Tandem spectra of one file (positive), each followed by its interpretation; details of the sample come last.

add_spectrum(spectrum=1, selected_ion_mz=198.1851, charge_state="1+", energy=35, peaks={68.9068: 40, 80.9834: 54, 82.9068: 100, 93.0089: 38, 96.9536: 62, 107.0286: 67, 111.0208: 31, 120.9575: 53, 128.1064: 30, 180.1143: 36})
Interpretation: Tentative composition C12H24NO+. Some main peaks are unassigned, so the spectrum may be mixed. Observed at 11.0 min.

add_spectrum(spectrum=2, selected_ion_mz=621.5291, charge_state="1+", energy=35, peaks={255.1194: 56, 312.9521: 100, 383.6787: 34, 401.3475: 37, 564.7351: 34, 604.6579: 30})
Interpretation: Reads as inorganic or metal-containing ion. Observed at 11.2 min.

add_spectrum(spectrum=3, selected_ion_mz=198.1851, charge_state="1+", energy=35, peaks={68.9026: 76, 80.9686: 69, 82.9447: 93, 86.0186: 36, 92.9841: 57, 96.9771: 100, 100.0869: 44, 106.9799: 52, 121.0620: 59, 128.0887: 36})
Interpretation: Tentative composition C12H24NO+. Some main peaks are unassigned, so the spectrum may be mixed. Observed at 11.3 min.

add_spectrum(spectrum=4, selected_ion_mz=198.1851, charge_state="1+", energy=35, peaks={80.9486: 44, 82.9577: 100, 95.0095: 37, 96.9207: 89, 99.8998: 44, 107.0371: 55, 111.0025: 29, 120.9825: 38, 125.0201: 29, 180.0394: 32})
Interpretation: Tentative composition C12H24NO+. Some main peaks are unassigned, so the spectrum may be mixed. Observed at 11.4 min.

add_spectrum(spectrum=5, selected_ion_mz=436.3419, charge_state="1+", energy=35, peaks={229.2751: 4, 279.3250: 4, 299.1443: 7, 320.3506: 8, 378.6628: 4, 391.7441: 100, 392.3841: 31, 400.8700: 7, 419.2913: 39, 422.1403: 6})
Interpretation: Tentative composition C26H46NO4+. Some main peaks are unassigned, so the spectrum may be mixed. Observed at 11.5 min.

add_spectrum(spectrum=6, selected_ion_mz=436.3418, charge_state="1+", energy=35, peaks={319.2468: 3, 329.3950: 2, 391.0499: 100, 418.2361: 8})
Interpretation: Tentative composition C26H46NO4+. Some main peaks are unassigned, so the spectrum may be mixed. Observed at 11.7 min.

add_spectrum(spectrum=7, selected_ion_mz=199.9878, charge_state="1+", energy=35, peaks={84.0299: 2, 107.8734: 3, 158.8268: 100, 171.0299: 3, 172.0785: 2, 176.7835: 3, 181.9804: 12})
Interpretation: Reads as inorganic or metal-containing ion. Observed at 11.8 min.

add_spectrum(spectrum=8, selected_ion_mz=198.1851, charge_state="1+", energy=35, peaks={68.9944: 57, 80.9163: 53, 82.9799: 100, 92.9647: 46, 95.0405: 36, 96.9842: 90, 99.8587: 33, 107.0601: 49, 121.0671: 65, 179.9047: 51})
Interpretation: Tentative composition C12H24NO+. Some main peaks are unassigned, so the spectrum may be mixed. The spectrum may be mixed. Observed at 11.9 min.

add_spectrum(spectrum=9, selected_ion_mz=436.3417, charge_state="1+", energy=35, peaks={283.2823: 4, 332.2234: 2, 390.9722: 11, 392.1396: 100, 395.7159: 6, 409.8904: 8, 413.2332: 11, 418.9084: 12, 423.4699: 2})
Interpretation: Tentative composition C26H46NO4+. Some main peaks are unassigned, so the spectrum may be mixed. Observed at 11.9 min.

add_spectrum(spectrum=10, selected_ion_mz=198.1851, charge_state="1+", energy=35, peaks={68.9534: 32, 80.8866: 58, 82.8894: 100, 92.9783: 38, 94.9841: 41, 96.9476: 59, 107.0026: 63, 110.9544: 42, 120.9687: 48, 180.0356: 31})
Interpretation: Tentative composition C12H24NO+. Some main peaks are unassigned, so the spectrum may be mixed. Observed at 12.0 min.

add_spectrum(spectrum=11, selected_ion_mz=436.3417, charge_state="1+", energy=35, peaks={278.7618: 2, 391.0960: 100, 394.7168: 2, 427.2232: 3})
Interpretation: Tentative composition C26H46NO4+. Some main peaks are unassigned, so the spectrum may be mixed. Observed at 12.1 min.

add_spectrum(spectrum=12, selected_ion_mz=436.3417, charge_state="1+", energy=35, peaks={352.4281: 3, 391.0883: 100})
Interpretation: Tentative composition C26H46NO4+. Some main peaks are unassigned, so the spectrum may be mixed. Observed at 12.2 min.

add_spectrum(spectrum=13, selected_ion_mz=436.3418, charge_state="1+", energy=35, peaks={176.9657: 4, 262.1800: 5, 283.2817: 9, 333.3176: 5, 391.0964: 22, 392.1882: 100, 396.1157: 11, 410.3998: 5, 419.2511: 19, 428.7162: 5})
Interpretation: Tentative composition C26H46NO4+. Some main peaks are unassigned, so the spectrum may be mixed. Observed at 12.4 min.

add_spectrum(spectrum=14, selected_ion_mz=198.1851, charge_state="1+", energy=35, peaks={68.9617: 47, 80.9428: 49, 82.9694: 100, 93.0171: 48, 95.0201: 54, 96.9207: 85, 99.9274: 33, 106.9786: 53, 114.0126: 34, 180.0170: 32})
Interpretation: Tentative composition C12H24NO+. Some main peaks are unassigned, so the spectrum may be mixed. Observed at 12.5 min.

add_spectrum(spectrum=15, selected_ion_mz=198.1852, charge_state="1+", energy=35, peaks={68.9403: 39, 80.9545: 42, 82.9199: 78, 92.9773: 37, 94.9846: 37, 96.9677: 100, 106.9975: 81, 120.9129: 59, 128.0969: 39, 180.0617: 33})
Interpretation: Tentative composition C12H24NO+. Some main peaks are unassigned, so the spectrum may be mixed. Observed at 12.6 min.

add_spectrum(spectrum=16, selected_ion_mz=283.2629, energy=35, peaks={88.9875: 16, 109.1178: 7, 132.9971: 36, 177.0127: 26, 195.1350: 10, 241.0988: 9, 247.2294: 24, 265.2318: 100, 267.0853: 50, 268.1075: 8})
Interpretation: Tentative composition C18H35O2+. Some main peaks are unassigned, so the spectrum may be mixed. Observed at 12.6 min.

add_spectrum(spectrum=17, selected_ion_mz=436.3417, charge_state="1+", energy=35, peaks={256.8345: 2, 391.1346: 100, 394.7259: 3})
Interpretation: Tentative composition C26H46NO4+. Some main peaks are unassigned, so the spectrum may be mixed. Observed at 12.7 min.

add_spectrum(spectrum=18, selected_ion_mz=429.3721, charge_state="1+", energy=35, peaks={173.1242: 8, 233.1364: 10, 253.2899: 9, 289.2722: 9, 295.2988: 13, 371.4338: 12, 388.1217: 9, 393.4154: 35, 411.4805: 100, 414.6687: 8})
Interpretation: Tentative composition C29H49O2+. This scan alone may not settle the call. Some main peaks are unassigned, so the spectrum may be mixed. Observed at 12.9 min.

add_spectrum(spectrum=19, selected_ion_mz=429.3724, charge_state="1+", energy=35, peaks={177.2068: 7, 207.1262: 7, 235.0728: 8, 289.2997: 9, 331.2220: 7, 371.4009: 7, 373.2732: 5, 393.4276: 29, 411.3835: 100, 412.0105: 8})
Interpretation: Tentative composition C29H49O2+. This scan alone may not settle the call. Some main peaks are unassigned, so the spectrum may be mixed. Observed at 13.0 min.

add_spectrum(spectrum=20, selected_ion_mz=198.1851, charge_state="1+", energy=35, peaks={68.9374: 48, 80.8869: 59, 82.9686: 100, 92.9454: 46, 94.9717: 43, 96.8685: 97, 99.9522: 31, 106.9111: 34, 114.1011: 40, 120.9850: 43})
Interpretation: Tentative composition C12H24NO+. Some main peaks are unassigned, so the spectrum may be mixed. Observed at 13.0 min.

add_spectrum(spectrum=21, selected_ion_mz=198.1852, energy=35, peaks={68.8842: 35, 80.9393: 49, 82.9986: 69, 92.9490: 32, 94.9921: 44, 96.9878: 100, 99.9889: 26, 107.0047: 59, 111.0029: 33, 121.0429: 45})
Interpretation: Tentative composition C12H24NO+. Some main peaks are unassigned, so the spectrum may be mixed. Observed at 13.1 min.

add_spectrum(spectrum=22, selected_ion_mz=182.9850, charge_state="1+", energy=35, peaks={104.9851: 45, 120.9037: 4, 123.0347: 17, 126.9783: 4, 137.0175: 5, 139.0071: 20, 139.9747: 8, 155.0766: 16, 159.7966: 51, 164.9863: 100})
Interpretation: Reads as inorganic or metal-containing ion. Observed at 13.1 min.

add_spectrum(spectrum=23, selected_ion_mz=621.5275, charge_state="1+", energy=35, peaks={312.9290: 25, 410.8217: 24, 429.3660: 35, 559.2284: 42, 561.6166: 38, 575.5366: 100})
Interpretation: Reads as inorganic or metal-containing ion. Observed at 13.4 min.

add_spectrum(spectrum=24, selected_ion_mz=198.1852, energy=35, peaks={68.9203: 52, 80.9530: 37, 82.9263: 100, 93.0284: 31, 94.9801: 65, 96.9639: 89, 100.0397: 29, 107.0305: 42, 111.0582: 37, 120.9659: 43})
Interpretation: Tentative composition C12H24NO+. Some main peaks are unassigned, so the spectrum may be mixed. Observed at 13.4 min.

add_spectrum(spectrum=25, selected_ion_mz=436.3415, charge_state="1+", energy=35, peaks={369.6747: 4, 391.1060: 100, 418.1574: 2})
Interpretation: Tentative composition C26H46NO4+. Some main peaks are unassigned, so the spectrum may be mixed. Observed at 13.6 min.

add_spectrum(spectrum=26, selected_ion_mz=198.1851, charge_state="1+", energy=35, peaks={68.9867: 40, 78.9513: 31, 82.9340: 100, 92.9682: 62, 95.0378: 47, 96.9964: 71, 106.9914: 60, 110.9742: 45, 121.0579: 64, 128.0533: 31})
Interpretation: Tentative composition C12H24NO+. Some main peaks are unassigned, so the spectrum may be mixed. Observed at 13.6 min.

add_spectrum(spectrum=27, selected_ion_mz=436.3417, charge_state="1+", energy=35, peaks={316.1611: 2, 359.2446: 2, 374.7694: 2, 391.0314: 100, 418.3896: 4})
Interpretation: Tentative composition C26H46NO4+. Some main peaks are unassigned, so the spectrum may be mixed. Observed at 13.6 min.

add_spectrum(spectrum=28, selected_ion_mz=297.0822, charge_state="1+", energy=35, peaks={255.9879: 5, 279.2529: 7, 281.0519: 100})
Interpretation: [M+Na]+ of C12H13F3N2O2; best candidate, uncertain: Fluzinamide, CNC(=O)N1CC(Oc2cccc(C(F)(F)F)c2)C1. Observed at 13.7 min.
Annotated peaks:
m/z 281.0519 C11H9F3N2NaO2+ loss of CH4

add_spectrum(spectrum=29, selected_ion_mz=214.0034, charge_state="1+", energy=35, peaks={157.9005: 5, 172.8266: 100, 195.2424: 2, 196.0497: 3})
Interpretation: Reads as inorganic or metal-containing ion. Observed at 13.8 min.

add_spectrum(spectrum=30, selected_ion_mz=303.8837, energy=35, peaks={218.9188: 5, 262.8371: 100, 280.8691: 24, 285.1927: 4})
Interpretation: Reads as inorganic or metal-containing ion. Observed at 13.8 min.

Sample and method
Instrument: LTQ-FT (Thermo Fisher Scientific)
Sample metadata: a blank or control run
Dataset: LC-MS analysis of parsley
Accession: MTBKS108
